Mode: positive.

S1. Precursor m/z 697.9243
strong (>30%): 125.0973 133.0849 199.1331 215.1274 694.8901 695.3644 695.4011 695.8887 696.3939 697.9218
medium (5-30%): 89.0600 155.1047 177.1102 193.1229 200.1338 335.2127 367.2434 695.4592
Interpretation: Fragments with one fitting formula: 89.0600 C4H9O2+. Elutes at 312 s.

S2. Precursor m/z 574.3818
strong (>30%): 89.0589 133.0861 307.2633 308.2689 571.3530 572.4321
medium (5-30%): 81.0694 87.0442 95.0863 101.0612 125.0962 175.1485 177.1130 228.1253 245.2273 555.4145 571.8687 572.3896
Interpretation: Fragments with one fitting formula: 125.0962 C8H13O+, 95.0863 C7H11+, 87.0442 C4H7O2+, 81.0694 C6H9+. Elutes at 345 s.

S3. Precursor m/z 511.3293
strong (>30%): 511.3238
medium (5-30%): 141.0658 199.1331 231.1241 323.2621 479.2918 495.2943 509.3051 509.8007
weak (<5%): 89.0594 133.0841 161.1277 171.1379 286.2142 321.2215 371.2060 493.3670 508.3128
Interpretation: Fragments with one fitting formula: 141.0658 C6H9N2O2+, 89.0594 C4H9O2+. Elutes at 313 s.

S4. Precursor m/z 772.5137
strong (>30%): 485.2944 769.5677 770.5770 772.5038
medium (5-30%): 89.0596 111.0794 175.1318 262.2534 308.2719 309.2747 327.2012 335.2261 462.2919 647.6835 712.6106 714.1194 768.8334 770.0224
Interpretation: Fragments with one fitting formula: 89.0596 C4H9O2+. Elutes at 576 s.

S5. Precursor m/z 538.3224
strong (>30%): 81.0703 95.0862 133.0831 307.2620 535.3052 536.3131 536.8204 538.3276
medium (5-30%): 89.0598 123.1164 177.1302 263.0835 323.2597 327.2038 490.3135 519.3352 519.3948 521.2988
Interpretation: Fragments with one fitting formula: 123.1164 C9H15+, 95.0862 C7H11+, 89.0598 C4H9O2+, 81.0703 C6H9+. Elutes at 350 s.

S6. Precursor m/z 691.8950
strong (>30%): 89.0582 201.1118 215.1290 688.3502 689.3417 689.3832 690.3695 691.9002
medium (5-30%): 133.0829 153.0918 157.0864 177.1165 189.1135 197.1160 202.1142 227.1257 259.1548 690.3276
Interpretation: Fragments with one fitting formula: 157.0864 C8H13O3+, 153.0918 C9H13O2+. Elutes at 269 s.

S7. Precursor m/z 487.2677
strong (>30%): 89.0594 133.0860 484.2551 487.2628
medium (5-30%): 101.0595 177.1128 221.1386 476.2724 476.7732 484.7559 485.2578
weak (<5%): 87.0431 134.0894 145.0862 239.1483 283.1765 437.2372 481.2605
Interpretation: Fragments with one fitting formula: 145.0862 C7H13O3+, 89.0594 C4H9O2+. Elutes at 186 s.

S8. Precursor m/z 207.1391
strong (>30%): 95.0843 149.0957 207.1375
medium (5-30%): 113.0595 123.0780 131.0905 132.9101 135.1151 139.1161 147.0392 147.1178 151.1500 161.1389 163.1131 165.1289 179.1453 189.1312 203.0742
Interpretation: Ion formula C13H19O2+; adduct and structure open. This scan alone may not settle the call. Elutes at 132 s.

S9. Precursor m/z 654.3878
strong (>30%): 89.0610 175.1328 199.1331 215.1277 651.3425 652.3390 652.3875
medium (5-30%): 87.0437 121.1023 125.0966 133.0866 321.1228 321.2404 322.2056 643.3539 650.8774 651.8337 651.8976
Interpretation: Fragments with one fitting formula: 125.0966 C8H13O+, 87.0437 C4H7O2+. Elutes at 309 s.

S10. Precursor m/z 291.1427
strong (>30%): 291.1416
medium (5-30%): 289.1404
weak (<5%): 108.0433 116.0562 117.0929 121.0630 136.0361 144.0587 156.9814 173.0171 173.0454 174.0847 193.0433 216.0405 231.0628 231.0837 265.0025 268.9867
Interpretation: No confident match or formula. Elutes at 42 s.

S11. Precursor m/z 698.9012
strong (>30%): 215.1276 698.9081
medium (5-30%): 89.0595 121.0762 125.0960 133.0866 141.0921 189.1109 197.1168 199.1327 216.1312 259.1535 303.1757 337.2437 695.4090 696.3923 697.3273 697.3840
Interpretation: Fragments with one fitting formula: 121.0762 C7H9N2+, 89.0595 C4H9O2+. Elutes at 278 s.

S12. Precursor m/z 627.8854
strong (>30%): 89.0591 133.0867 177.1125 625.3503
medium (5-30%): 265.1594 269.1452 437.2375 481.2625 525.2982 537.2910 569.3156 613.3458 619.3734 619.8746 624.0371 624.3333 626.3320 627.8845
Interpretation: Unknown. Elutes at 202 s.

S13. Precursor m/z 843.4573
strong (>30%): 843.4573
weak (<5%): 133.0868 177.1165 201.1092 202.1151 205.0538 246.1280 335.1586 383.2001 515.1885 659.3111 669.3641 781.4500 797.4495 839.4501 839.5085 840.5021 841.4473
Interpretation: Unknown. Elutes at 214 s.
